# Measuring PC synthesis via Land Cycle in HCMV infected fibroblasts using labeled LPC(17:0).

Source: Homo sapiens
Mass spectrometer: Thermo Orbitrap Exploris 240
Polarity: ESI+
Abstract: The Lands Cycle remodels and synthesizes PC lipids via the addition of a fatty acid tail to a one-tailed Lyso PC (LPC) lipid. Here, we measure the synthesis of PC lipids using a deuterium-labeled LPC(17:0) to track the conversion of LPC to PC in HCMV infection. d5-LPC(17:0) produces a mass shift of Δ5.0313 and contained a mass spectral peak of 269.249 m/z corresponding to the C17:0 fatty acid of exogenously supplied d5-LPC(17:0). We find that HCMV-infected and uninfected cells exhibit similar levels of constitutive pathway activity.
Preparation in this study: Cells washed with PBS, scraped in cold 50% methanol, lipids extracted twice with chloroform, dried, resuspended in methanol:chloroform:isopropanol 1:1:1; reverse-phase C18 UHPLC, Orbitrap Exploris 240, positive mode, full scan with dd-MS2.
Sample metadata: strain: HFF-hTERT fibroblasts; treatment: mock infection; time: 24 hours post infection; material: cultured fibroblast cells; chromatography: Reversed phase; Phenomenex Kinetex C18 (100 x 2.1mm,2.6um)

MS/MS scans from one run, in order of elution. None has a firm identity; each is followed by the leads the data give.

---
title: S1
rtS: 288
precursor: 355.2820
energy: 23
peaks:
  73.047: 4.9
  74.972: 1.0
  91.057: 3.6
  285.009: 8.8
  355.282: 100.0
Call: Reads as siloxane background ion. Confidence 0.95.

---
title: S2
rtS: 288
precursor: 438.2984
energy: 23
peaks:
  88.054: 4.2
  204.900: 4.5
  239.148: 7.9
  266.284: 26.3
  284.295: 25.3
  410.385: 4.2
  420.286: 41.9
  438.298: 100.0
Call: Probably LPE O-16:1, C21H44NO6P, as [M+H]+. Confidence 0.90.
Annotated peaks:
  266.284: C18H36N+ loss of C3H9O6P
  284.295: C18H38NO+ loss of C3H7O5P
  420.286: C21H43NO5P+ loss of H2O
  438.298: C21H45NO6P+ (precursor)

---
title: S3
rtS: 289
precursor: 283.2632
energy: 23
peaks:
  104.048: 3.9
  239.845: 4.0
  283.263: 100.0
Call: Ion formula C18H35O2+; adduct and structure open. May be an in-source fragment.

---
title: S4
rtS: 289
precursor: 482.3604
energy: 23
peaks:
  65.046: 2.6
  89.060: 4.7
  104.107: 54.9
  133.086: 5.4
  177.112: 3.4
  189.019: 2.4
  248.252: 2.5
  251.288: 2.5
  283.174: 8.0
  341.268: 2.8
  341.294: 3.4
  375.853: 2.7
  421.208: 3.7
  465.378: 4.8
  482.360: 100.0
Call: Ion formula probably C24H53NO6P+. Likely class: Glycerophospholipids. This scan alone may not settle the call. Confidence 0.71.
Annotated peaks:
  104.107: C5H14NO+
  482.360: C24H53NO6P+ (precursor)

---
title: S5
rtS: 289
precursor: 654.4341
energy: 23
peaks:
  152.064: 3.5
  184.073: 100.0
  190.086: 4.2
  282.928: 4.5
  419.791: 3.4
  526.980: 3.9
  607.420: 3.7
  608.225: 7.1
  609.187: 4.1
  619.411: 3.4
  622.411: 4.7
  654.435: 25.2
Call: Ion formula probably C32H65NO10P+. This ion alone may not settle the call. Confidence 0.64.
Annotated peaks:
  184.073: C5H15NO4P+
  190.086: C11H12NO2+
  654.435: C32H65NO10P+ (precursor)

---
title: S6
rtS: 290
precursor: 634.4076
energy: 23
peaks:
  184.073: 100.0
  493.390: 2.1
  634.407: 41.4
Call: A weak lead: PS 26:0, C32H62NO10P, [M+H-H2O]+. Confidence 0.54.
Annotated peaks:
  184.073: C5H15NO4P+
  634.407: C32H61NO9P+ (precursor)

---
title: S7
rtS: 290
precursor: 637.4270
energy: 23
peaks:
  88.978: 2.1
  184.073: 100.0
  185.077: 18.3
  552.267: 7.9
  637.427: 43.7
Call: Ion formula probably C32H63NO9P+. What was isolated is the M+1 isotope of that ion. Confidence 0.72.

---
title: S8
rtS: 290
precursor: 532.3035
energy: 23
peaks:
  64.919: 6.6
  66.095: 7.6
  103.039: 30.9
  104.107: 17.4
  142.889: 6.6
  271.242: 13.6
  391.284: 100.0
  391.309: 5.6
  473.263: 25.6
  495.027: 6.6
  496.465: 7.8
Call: Ion formula probably C26H47NO8P+. Likely class: Glycerophospholipids. Confidence 0.83.
Annotated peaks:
  103.039: C4H7O3+
  104.107: C5H14NO+
  271.242: C20H31+
  391.284: C24H39O4+ loss of C2H8NO4P

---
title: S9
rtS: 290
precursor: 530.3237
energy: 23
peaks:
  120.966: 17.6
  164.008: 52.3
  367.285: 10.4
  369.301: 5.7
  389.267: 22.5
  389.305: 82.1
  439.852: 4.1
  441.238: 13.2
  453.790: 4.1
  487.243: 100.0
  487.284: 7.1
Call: Ion formula probably C27H49NO7P+. The spectrum may be mixed.

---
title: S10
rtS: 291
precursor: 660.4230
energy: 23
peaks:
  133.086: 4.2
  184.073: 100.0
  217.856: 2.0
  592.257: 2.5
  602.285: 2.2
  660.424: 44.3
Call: Probably PS O-28:3, C34H62NO9P, as [M+H]+. Confidence 0.74.
Annotated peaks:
  184.073: C5H15NO4P+
  660.424: C34H63NO9P+ (precursor)

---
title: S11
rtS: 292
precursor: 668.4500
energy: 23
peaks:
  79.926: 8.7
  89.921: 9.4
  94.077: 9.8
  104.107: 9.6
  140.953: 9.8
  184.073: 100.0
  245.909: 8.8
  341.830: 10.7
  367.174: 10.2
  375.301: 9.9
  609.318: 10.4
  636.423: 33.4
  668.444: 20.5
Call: Precursor loses CH4O to 636.423. Candidate ion formulas, none certain: C33H67NO10P+ 0.67. Assuming C33H67NO10P+: fragments: 636.423 C32H63NO9P+, 375.301 C21H44O3P+, 367.174 C19H27O7+, 184.073 C5H15NO4P+, 104.107 C5H14NO+. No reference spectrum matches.

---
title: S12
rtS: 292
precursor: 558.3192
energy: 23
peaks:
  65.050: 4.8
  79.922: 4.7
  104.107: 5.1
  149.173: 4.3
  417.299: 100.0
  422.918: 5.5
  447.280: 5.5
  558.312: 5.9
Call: Ion formula probably C28H49NO8P+. Likely class: Glycerophospholipids. Confidence 0.74.
Annotated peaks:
  104.107: C5H14NO+
  417.299: C26H41O4+ loss of C2H8NO4P

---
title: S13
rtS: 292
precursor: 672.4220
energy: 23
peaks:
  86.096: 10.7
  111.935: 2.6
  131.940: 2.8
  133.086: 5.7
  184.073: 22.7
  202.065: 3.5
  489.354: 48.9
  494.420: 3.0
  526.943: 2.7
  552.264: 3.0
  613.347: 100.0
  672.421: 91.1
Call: Ion formula probably C33H64NNaO9P+. Confidence 0.65.
Annotated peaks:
  86.096: C5H12N+
  489.354: C28H50NaO5+ loss of C5H14NO4P
  613.347: C30H55NaO9P+ loss of C3H9N
  672.421: C33H64NNaO9P+ (precursor)

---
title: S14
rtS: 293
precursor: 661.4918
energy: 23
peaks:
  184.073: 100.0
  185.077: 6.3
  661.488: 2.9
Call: Ion formula probably C35H70N2O7P+. Confidence 0.63.
Annotated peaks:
  184.073: C5H15NO4P+
  661.488: C35H70N2O7P+ (precursor)

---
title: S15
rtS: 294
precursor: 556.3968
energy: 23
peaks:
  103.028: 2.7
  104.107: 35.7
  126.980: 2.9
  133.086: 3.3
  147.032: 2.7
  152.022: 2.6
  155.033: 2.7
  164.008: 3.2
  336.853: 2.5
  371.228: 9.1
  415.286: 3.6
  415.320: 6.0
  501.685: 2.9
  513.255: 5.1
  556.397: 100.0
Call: No confident formula. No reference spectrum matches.
